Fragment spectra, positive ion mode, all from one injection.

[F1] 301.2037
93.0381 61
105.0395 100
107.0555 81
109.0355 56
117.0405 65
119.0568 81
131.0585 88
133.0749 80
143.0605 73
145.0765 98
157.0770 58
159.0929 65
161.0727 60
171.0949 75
Small ions: 145.0765 C9H9N2+, 143.0605 C9H7N2+. Formula: undetermined. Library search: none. Eluted at 4.2 min.

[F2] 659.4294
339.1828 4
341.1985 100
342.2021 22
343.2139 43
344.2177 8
Tentative composition C40H60NaO6+. Another ion of the same compound would help confirm this. Eluted at 4.7 min.

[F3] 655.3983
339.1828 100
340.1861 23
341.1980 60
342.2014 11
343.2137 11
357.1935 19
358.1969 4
Tentative composition C40H56NaO6+. Eluted at 4.9 min.

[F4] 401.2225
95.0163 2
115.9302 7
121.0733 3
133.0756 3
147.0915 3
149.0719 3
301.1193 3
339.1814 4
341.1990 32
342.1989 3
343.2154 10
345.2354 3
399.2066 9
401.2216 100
Small ions: 147.0915 C9H11N2+, 133.0756 C8H9N2+. Formula: undetermined. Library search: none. Eluted at 3.9 min.

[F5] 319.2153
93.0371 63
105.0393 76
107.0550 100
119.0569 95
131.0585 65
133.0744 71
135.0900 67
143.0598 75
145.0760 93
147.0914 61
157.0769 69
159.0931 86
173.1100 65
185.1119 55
Small ions: 147.0914 C9H11N2+, 145.0760 C9H9N2+, 143.0598 C9H7N2+. Formula: undetermined. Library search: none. Eluted at 4.7 min.

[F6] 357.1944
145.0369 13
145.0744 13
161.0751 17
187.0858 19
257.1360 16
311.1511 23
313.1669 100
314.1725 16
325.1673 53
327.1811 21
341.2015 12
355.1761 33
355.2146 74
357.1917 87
Mass differences fit CH4O to 325.1673, C2H6O to 311.1511. Formula: undetermined. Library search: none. Eluted at 4.2 min.

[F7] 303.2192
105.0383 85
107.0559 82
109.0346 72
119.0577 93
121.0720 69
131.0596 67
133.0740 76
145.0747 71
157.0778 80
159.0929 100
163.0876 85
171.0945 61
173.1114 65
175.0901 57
Formula: undetermined. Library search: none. Eluted at 4.3 min.

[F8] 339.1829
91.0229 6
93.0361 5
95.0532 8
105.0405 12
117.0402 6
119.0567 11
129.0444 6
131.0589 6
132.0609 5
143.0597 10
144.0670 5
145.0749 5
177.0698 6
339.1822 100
Small ions: 129.0444 C8H5N2+. Formula: undetermined. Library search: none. Eluted at 4.8 min.

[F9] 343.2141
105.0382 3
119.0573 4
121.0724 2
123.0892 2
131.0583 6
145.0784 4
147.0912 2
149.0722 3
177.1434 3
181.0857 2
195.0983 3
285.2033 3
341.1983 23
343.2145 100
Small ions: 147.0912 C9H11N2+. Formula: undetermined. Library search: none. Eluted at 4.0 min.

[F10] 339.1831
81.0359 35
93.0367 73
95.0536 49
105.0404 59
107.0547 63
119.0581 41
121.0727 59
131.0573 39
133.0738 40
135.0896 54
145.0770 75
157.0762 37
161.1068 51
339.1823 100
Small ions: 161.1068 C10H13N2+, 157.0762 C10H9N2+. Formula: undetermined. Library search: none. Eluted at 4.0 min.

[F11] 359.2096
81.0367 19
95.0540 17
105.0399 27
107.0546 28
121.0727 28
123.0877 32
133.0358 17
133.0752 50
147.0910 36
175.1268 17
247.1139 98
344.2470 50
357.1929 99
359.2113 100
Formula: undetermined. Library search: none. Eluted at 4.0 min.

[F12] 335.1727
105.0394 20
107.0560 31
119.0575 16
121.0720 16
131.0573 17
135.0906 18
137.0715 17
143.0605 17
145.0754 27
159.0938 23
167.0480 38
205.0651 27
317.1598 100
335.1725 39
Ranked ion formulas (unconfirmed): C16H23N4O4+ (score 0.52, explains 51%). The first would be C16H22N4O4 as [M+H]+. Under C16H23N4O4+: fragment formulas: 317.1598 C16H21N4O3+, 145.0754 C9H9N2+, 143.0605 C9H7N2+, 137.0715 C7H9N2O+. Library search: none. Eluted at 4.6 min.

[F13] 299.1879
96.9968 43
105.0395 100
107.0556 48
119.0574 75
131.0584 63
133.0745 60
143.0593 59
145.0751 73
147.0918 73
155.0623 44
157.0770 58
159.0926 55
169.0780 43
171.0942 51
Small ions: 147.0918 C9H11N2+. Formula: undetermined. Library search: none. Eluted at 4.6 min.

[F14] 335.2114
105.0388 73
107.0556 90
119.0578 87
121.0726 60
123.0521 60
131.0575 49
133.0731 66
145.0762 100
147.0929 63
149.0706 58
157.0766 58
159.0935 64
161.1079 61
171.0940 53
Small ions: 157.0766 C10H9N2+, 145.0762 C9H9N2+. Formula: undetermined. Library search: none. Eluted at 3.9 min.

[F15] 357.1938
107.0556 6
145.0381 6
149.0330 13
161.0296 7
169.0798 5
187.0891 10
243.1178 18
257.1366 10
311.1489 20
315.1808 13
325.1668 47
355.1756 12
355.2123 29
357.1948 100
Mass differences fit CH4O to 325.1668. Formula: undetermined. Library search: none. Eluted at 3.8 min.

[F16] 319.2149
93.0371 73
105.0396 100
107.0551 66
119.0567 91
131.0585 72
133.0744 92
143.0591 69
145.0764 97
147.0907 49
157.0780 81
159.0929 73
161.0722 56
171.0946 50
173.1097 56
Small ions: 145.0764 C9H9N2+. Formula: undetermined. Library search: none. Eluted at 4.3 min.

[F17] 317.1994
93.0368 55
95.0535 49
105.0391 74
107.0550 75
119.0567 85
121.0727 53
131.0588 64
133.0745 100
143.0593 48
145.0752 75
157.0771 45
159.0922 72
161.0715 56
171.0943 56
Small ions: 159.0922 C10H11N2+. Commonly read as 159.0922 (tryptophan immonium), though other structures fit. Formula: undetermined. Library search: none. Eluted at 4.3 min.

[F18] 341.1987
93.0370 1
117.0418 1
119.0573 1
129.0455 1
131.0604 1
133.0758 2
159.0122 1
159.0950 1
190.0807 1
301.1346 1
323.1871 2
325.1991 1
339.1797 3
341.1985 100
Mass differences fit H2O to 323.1871. Small ions: 133.0758 C8H9N2+, 131.0604 C8H7N2+. Formula: undetermined. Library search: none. Eluted at 4.7 min.

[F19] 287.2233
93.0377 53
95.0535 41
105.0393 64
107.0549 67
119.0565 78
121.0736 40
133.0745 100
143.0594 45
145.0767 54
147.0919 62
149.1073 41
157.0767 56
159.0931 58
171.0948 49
Small ions: 149.1073 C9H13N2+, 147.0919 C9H11N2+. Formula: undetermined. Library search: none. Eluted at 3.6 min.

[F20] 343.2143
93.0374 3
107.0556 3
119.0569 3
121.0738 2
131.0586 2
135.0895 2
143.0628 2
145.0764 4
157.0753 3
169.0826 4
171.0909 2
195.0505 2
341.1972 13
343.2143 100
Small ions: 145.0764 C9H9N2+. Formula: undetermined. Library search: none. Eluted at 4.4 min.

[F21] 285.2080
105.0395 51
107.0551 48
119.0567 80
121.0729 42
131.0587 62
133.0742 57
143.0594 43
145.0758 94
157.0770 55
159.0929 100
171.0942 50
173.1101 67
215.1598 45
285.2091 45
Small ions: 145.0758 C9H9N2+. Formula: undetermined. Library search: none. Eluted at 4.4 min.

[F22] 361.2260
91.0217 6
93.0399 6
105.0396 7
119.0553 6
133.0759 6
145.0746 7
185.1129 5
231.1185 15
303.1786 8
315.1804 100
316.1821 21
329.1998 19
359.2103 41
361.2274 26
Mass differences fit CH4O to 329.1998. Small ions: 133.0759 C8H9N2+. Formula: undetermined. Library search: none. Eluted at 3.6 min.

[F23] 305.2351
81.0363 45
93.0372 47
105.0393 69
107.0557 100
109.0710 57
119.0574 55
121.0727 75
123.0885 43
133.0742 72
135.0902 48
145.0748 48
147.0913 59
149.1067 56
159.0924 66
Small ions: 147.0913 C9H11N2+. Formula: undetermined. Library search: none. Eluted at 3.8 min.

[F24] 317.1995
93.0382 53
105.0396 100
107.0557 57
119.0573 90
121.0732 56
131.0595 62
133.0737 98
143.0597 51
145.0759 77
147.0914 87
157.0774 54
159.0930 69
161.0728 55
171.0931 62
Small ions: 147.0914 C9H11N2+, 145.0759 C9H9N2+. Formula: undetermined. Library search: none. Eluted at 3.7 min.

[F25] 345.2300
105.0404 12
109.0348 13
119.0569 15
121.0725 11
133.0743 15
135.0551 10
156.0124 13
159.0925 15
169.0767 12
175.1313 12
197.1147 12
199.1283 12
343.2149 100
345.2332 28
Formula: undetermined. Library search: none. Eluted at 3.9 min.

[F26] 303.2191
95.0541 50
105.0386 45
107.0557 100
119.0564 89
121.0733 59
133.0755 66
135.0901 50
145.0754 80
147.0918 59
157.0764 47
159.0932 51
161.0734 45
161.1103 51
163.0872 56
Small ions: 157.0764 C10H9N2+, 147.0918 C9H11N2+, 133.0755 C8H9N2+. Formula: undetermined. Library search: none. Eluted at 3.8 min.

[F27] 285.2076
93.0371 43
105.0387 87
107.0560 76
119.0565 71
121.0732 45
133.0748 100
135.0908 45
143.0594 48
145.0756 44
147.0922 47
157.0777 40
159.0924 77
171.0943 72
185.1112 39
Small ions: 147.0922 C9H11N2+, 145.0756 C9H9N2+. Formula: undetermined. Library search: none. Eluted at 3.5 min.

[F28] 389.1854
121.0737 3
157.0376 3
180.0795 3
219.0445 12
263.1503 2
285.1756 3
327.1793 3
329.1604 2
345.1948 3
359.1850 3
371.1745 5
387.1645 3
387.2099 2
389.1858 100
Mass differences fit H2O to 371.1745, CO2 to 345.1948. Formula: undetermined. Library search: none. Eluted at 4.4 min.

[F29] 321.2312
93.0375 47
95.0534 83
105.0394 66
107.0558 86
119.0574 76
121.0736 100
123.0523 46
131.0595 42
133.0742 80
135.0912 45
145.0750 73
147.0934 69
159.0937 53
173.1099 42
Small ions: 135.0912 C8H11N2+. Formula: undetermined. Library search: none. Eluted at 3.7 min.

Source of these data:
Species: Sarcophyton glaucum
Instrument: maXis
Sample metadata: material: soft coral crude extract; extract: dichloromethane-methanol (1:1); latitude and longitude as deposited: 7.31 N, 134.52 E; strain: S. glaucum clade F; setting: KB Channel; method: C18 reverse phase, ESI positive, maXis
Dataset: Sarcophyton coral samples from Palau
Tags: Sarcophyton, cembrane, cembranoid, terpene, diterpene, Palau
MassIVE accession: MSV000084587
